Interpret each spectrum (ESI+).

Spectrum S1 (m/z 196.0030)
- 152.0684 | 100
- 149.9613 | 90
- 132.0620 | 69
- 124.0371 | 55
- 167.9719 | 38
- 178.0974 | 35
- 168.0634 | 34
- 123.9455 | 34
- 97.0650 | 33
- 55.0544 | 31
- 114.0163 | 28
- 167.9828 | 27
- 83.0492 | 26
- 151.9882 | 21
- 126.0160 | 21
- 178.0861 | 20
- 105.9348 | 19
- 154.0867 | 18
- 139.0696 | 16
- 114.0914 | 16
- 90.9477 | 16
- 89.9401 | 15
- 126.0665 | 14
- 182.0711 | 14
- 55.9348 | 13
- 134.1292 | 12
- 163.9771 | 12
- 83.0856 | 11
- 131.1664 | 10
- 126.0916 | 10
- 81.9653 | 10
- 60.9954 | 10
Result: Reads as iron adduct ion (FeC4H12O5+). This scan alone may not settle the call. (p = 0.95). Elutes at 515 s.

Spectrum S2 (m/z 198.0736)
- 85.0650 | 100 C5H9O+ (C2H4NNaO3 lost)
- 140.0732 | 36
- 198.0774 | 31
- 180.0638 | 22 C7H11NNaO3+ (H2O lost)
- 67.0545 | 21 C5H7+ (C2H6NNaO4 lost)
- 136.0220 | 13
- 179.9940 | 13
- 57.0702 | 12 C4H9+ (C3H4NNaO4 lost)
- 97.1014 | 11
- 180.1021 | 11
- 83.0856 | 10 C6H11+ (CH2NNaO4 lost)
- 163.1486 | 10
- 180.1106 | 9
- 184.0294 | 8
- 162.1703 | 8
- 95.0859 | 7 C7H11+ (H2NNaO4 lost)
- 96.8686 | 7
- 79.9791 | 7
- 65.0141 | 7
- 73.8906 | 6
- 122.9032 | 6
Result: Tentative composition C7H13NNaO4+. (p = 0.59). Elutes at 514 s.

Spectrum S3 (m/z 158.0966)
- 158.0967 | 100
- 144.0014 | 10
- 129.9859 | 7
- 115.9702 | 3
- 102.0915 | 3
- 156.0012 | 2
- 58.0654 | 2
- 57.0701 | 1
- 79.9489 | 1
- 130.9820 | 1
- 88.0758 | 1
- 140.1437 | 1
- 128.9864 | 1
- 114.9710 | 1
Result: No confident formula. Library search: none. Elutes at 507 s.

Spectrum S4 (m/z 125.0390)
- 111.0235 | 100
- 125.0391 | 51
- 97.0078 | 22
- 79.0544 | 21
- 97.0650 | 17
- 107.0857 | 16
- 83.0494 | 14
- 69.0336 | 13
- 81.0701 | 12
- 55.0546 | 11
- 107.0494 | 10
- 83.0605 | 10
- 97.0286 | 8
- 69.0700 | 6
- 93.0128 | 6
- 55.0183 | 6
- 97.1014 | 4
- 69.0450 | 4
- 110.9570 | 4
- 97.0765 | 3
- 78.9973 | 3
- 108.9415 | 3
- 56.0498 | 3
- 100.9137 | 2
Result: Mass differences fit C2H4 to 97.0078. No confident formula. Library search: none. Elutes at 504 s.

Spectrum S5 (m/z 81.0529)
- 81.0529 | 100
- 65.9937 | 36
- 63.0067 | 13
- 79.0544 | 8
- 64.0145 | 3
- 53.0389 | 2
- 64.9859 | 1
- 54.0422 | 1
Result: Tentative composition C5H6N+. The selected precursor is its M+1 isotope peak. Elutes at 508 s.

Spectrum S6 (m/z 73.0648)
- 55.0545 | 100 C4H7+ (H2O lost)
- 73.0649 | 51 C4H9O+ (precursor)
- 53.0389 | 4
- 58.0416 | 4
Result: C4H9O+; most likely C4H8O as [M+H]+. No structure assigned. Class: Organooxygen compounds. (p = 0.95). Elutes at 511 s.
Chance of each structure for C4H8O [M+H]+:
- Butanone, CCC(C)=O, p=47%
- 2-methylpropanal, CC(C)C=O, p=11%
- not listed, p=42%

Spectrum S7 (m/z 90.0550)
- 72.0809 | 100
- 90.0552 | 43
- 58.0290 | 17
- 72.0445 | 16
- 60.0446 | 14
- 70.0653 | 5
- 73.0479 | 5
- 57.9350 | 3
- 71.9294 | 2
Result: C3H8NO2+; most likely C3H7NO2 as [M+H]+. No structure assigned. Elutes at 504 s.

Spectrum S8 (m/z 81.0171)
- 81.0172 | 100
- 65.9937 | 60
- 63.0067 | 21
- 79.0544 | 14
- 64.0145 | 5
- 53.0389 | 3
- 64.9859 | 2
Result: Mass differences fit H2O to 63.0067. No confident formula. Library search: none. Elutes at 505 s.

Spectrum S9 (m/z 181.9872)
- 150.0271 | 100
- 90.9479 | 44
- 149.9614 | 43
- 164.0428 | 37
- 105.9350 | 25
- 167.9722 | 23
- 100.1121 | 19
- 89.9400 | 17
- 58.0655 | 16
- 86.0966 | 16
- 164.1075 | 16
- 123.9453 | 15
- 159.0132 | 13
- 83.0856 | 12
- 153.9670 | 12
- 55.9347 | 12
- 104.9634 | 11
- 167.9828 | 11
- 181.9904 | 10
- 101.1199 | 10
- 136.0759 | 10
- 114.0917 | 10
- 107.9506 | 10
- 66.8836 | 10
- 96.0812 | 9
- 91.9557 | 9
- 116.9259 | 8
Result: Likely inorganic or metal-containing ion. (p = 0.80). Elutes at 510 s.

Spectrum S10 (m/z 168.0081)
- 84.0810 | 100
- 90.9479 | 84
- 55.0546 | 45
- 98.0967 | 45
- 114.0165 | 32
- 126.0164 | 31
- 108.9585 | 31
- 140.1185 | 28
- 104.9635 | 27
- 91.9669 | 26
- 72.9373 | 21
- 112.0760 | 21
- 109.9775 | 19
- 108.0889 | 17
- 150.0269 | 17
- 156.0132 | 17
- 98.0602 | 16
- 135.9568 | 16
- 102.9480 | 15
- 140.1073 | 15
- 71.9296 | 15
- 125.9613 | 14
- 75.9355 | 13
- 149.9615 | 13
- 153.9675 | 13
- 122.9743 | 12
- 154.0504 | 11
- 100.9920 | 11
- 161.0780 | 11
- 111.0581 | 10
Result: Likely inorganic or metal-containing ion. This scan alone may not settle the call. (p = 0.78). Elutes at 517 s.

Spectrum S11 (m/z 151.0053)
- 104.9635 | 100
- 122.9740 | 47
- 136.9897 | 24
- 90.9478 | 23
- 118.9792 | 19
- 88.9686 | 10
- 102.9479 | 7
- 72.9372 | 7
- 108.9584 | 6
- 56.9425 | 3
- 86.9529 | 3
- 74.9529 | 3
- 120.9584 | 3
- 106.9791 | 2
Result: Likely inorganic or metal-containing ion. (p = 0.80). Elutes at 517 s.

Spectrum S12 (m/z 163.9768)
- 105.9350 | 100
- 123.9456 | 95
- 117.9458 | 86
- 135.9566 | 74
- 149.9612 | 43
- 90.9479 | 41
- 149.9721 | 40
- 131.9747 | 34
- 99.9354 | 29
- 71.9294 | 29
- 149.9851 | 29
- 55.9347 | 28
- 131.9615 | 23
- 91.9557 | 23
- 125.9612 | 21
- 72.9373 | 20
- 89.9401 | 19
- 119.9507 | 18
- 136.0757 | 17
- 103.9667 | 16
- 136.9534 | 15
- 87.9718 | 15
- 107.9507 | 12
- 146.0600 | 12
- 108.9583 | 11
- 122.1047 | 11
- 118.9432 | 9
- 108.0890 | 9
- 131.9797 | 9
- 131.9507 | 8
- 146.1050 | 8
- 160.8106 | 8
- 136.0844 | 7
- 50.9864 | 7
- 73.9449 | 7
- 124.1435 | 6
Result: Likely inorganic or metal-containing ion. (p = 0.80). Elutes at 505 s.

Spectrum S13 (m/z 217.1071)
- 155.0705 | 100 C8H11O3+ (C2H6O2 lost)
- 217.1068 | 72 C10H17O5+ (precursor)
- 173.0811 | 23 C8H13O4+ (C2H4O lost)
- 111.0442 | 23 C6H7O2+ (C4H10O3 lost)
- 129.0547 | 8 C6H9O3+ (C4H8O2 lost)
- 83.0493 | 7 C5H7O+ (C5H10O4 lost)
- 188.9250 | 6
- 85.0649 | 5 C5H9O+ (C5H8O4 lost)
- 199.0970 | 5 C10H15O4+ (H2O lost)
- 83.0857 | 5 C6H11+ (C4H6O5 lost)
- 101.0599 | 4 C5H9O2+ (C5H8O3 lost)
- 127.0756 | 4
- 55.0544 | 4
- 89.0235 | 4
- 89.0600 | 4
- 87.0443 | 3
- 202.9407 | 3
- 199.1123 | 2
Result: Tentatively Lactone G (AA-DEG), O=C1CCCCC(=O)OCCOCCO1 or a related isomer (C10H16O5, [M+H]+). (p = 0.61). Elutes at 518 s.
Chance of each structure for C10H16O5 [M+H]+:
- Lactone G (AA-DEG), O=C1CCCCC(=O)OCCOCCO1, p=46%
- not listed, p=54%

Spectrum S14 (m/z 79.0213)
- 79.0213 | 100 C2H7OS+ (precursor)
- 63.9979 | 64
- 61.0109 | 22 C2H5S+ (H2O lost)
- 62.0187 | 5
- 62.9901 | 2
Result: C2H6OS, seen as [M+H]+; assigned to Dimethyl sulfoxide, C[S+](C)[O-]. (p = 0.90). Elutes at 511 s.
Chance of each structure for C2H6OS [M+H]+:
- Dimethyl sulfoxide, C[S+](C)[O-], p=90%
- not listed, p=10%

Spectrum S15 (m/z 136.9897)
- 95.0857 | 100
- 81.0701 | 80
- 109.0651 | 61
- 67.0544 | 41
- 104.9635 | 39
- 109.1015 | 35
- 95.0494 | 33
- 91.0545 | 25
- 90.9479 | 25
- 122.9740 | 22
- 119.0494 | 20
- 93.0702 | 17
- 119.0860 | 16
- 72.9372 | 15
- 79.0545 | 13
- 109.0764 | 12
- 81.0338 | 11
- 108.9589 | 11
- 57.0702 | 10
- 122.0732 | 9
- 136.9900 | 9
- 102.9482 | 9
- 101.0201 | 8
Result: Reads as iron adduct ion (FeC2H9O3+). This scan alone may not settle the call. (p = 0.95). Elutes at 519 s.

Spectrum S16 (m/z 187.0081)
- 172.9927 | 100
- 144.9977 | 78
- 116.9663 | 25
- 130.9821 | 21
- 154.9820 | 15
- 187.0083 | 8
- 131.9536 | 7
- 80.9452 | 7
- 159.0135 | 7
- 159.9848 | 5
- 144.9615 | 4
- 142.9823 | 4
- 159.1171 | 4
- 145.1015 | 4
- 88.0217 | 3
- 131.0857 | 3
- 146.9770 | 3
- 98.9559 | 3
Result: Mass differences fit CH4O to 154.9820, C2H2O to 144.9977. No confident formula. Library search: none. Elutes at 512 s.

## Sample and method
Acquired on: Q Exactive HF
Preparation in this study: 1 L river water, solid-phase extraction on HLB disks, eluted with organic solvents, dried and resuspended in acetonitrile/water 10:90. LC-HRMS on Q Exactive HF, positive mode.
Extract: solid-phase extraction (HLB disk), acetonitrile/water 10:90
Method: LC-HRMS Q Exactive HF, positive mode
Material: river surface water
Setting: river, Luxembourg monitoring
Title: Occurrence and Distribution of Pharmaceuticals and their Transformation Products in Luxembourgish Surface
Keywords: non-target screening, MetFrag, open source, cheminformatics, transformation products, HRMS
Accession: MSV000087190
